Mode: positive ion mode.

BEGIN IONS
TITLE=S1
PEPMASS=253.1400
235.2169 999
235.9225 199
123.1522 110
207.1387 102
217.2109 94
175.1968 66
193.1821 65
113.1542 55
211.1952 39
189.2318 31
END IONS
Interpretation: Tentative composition C12H22NaO4+. This scan alone may not settle the call. Much of the strong signal is not assigned to this ion. Retention time: 298 s.

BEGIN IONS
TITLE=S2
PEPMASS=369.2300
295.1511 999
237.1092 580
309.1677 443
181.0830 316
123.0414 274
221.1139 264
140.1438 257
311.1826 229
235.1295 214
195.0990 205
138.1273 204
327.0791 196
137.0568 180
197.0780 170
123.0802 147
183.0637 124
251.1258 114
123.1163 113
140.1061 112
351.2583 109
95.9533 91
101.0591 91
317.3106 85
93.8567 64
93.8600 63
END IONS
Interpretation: By mass alone: 140.1438 C9H18N+, 138.1273 C9H16N+, 123.1163 C9H15+. Retention time: 293 s.

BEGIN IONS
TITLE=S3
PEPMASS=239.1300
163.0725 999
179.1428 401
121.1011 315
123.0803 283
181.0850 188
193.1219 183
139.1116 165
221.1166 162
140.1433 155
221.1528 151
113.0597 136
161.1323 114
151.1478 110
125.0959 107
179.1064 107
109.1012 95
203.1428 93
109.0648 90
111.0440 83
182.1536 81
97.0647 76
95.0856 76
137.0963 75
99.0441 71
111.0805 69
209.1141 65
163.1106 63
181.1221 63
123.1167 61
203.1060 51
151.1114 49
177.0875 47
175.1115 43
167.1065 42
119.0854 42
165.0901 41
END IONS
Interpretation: By mass alone: 161.1323 C12H17+, 151.1478 C11H19+, 123.1167 C9H15+, 121.1011 C9H13+, 109.1012 C8H13+, 95.0856 C7H11+. Retention time: 297 s.

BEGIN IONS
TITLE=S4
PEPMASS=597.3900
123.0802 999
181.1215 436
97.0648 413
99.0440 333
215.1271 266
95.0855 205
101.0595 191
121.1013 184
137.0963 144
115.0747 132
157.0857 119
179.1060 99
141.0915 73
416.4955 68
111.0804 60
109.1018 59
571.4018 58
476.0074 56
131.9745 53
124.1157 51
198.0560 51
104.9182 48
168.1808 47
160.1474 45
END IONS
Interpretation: By mass alone: 141.0915 C8H13O2+, 121.1013 C9H13+, 109.1018 C8H13+, 95.0855 C7H11+. Formula candidates: C33H58O7P+ 0.40; C40H53O4+ 0.10. Retention time: 304 s.

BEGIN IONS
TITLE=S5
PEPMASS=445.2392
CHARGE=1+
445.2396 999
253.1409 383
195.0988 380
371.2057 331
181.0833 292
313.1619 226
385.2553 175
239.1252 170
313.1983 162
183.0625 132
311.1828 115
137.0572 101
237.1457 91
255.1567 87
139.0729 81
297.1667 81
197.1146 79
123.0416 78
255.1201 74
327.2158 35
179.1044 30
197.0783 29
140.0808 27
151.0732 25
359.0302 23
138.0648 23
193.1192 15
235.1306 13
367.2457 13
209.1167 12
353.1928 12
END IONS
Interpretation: Tentative composition C20H38NaO9+. (p = 0.69). Retention time: 310 s.
Peak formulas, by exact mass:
  123.0416 C5H8NaO2+
  137.0572 C6H10NaO2+
  139.0729 C6H12NaO2+
  151.0732 C7H12NaO2+
  179.1044 C9H16NaO2+
  181.0833 C8H14NaO3+
  183.0625 C7H12NaO4+
  195.0988 C9H16NaO3+
  197.0783 C8H14NaO4+
  197.1146 C9H18NaO3+
  237.1457 C12H22NaO3+
  239.1252 C11H20NaO4+
  253.1409 C12H22NaO4+ (loss of C8H16O5)
  255.1201 C11H20NaO5+ (loss of C9H18O4)
  255.1567 C12H24NaO4+ (loss of C8H14O5)
  297.1667 C14H26NaO5+ (loss of C6H12O4)
  311.1828 C15H28NaO5+ (loss of C5H10O4)
  313.1619 C14H26NaO6+ (loss of C6H12O3)
  313.1983 C15H30NaO5+ (loss of C5H8O4)
  445.2396 precursor

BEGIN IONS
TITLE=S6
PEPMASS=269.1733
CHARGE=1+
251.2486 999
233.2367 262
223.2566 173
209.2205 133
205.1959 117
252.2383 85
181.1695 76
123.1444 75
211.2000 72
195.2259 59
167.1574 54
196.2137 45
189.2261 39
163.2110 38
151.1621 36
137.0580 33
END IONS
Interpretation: Composition C15H25O4+; not identified further. This scan alone may not settle the call. Much of the strong signal is not assigned to this ion. Retention time: 296 s.

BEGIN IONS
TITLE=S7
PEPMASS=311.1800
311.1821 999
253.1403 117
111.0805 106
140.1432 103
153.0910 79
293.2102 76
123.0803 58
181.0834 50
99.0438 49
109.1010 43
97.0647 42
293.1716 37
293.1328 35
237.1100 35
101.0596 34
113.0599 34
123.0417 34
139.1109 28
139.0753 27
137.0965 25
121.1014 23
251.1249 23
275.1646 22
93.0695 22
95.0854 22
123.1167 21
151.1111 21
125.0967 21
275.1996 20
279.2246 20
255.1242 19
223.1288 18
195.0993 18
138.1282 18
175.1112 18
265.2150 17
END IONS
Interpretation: Mass differences fit H2O to 293.1716. By mass alone: 140.1432 C9H18N+, 138.1282 C9H16N+, 137.0965 C9H13O+, 125.0967 C8H13O+, 123.1167 C9H15+, 121.1014 C9H13+, 109.1010 C8H13+, 95.0854 C7H11+, 93.0695 C7H9+. Formula candidates: C12H27N2O7+ 0.21. Retention time: 283 s.

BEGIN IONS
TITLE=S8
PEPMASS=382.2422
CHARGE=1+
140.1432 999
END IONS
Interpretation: Tentative composition C17H36NO8+. This ion alone may not settle the call. (p = 0.60). Retention time: 285 s.

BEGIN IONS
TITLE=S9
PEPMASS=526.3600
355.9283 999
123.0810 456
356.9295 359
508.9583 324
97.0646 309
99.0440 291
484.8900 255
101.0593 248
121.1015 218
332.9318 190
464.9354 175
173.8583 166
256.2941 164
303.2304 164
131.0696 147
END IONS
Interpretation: By mass alone: 123.0810 C8H11O+, 121.1015 C9H13+. Retention time: 301 s.

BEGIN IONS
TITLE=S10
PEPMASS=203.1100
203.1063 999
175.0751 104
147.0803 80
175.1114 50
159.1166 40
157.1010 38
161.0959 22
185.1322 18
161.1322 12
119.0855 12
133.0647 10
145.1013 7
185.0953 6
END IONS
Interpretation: Not annotated. Retention time: 286 s.

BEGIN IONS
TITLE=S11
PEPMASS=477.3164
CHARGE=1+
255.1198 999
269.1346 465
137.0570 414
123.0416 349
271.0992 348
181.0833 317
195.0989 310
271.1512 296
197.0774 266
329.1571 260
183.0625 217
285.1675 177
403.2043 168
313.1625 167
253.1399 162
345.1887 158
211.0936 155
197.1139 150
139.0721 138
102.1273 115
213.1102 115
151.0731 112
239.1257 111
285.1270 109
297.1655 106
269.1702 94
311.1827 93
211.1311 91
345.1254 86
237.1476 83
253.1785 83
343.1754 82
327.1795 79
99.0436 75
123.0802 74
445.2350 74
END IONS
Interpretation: By mass alone: 102.1273 C6H16N+. Retention time: 303 s.

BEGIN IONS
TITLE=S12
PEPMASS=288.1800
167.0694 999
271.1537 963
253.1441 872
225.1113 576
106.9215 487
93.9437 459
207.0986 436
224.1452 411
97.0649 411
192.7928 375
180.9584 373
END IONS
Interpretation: Tentative composition C14H26NO5+. This scan alone may not settle the call. Retention time: 294 s.

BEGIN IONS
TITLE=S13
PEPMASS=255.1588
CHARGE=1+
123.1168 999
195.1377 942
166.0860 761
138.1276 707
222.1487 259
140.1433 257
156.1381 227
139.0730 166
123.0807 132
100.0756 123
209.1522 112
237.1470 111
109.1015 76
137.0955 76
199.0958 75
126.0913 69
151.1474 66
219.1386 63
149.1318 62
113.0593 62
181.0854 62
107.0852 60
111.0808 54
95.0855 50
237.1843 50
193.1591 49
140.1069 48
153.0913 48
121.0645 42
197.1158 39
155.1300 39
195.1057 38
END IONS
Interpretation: Tentative composition C14H23O4+. Retention time: 296 s.

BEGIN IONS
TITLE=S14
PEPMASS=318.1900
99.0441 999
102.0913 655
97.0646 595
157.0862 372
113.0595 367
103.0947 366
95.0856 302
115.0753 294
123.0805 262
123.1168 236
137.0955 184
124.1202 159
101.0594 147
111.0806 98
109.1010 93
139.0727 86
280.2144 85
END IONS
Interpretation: Tentative composition C15H28NO6+. (p = 0.50). Retention time: 287 s.
Peak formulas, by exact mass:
  95.0856 C7H11+
  97.0646 C6H9O+
  99.0441 C5H7O2+
  101.0594 C5H9O2+
  109.1010 C8H13+
  111.0806 C7H11O+
  113.0595 C6H9O2+
  115.0753 C6H11O2+
  123.0805 C8H11O+ (loss of C7H17NO5)
  123.1168 C9H15+ (loss of C6H13NO6)
  137.0955 C9H13O+ (loss of C6H15NO5)
  157.0862 C8H13O3+ (loss of C7H15NO3)

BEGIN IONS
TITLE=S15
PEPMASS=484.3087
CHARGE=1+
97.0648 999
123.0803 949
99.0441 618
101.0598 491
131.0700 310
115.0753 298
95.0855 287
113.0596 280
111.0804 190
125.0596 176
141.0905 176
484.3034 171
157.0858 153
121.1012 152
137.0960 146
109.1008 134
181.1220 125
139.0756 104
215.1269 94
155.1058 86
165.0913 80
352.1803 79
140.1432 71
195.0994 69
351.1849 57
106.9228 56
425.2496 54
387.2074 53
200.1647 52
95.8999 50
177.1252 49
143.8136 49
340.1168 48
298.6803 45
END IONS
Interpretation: Likely formula C22H42O10 ([M+NH4]+, ion C22H46NO10+). (p = 0.73). Retention time: 284 s.
Peak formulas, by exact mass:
  95.0855 C7H11+
  97.0648 C6H9O+
  99.0441 C5H7O2+
  101.0598 C5H9O2+
  109.1008 C8H13+
  111.0804 C7H11O+
  113.0596 C6H9O2+
  115.0753 C6H11O2+
  121.1012 C9H13+
  123.0803 C8H11O+
  125.0596 C7H9O2+
  131.0700 C6H11O3+
  137.0960 C9H13O+
  139.0756 C8H11O2+
  141.0905 C8H13O2+
  155.1058 C9H15O2+
  157.0858 C8H13O3+
  165.0913 C10H13O2+
  181.1220 C11H17O2+
  200.1647 C11H22NO2+
  215.1269 C11H19O4+

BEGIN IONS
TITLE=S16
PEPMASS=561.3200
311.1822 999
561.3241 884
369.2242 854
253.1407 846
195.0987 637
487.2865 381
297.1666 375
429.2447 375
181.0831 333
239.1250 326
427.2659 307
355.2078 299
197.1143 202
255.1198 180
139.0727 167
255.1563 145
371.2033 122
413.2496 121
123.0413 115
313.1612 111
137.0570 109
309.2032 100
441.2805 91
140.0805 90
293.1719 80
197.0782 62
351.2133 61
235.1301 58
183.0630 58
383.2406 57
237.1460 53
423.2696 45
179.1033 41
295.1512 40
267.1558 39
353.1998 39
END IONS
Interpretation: Tentative composition C26H50NaO11+. (p = 0.59). Retention time: 290 s.
Peak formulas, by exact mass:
  123.0413 C5H8NaO2+
  137.0570 C6H10NaO2+
  139.0727 C6H12NaO2+
  179.1033 C9H16NaO2+
  181.0831 C8H14NaO3+
  183.0630 C7H12NaO4+
  195.0987 C9H16NaO3+
  197.0782 C8H14NaO4+
  197.1143 C9H18NaO3+
  235.1301 C12H20NaO3+
  237.1460 C12H22NaO3+
  239.1250 C11H20NaO4+
  253.1407 C12H22NaO4+
  255.1198 C11H20NaO5+
  255.1563 C12H24NaO4+
  293.1719 C15H26NaO4+
  297.1666 C14H26NaO5+
  309.2032 C16H30NaO4+
  311.1822 C15H28NaO5+
  313.1612 C14H26NaO6+
  351.2133 C18H32NaO5+
  355.2078 C17H32NaO6+
  369.2242 C18H34NaO6+ (loss of C8H16O5)
  371.2033 C17H32NaO7+ (loss of C9H18O4)
  383.2406 C19H36NaO6+ (loss of C7H14O5)
  413.2496 C20H38NaO7+ (loss of C6H12O4)
  423.2696 C22H40NaO6+ (loss of C4H10O5)
  429.2447 C20H38NaO8+ (loss of C6H12O3)
  441.2805 C22H42NaO7+ (loss of C4H8O4)
  561.3241 precursor

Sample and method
Sample origin: Homo sapiens
Acquired on: LTQ Orbitrap Velos
Treatment: icMERS-CoV infection
Time: 36 h
Material: primary human airway epithelial cells
Method: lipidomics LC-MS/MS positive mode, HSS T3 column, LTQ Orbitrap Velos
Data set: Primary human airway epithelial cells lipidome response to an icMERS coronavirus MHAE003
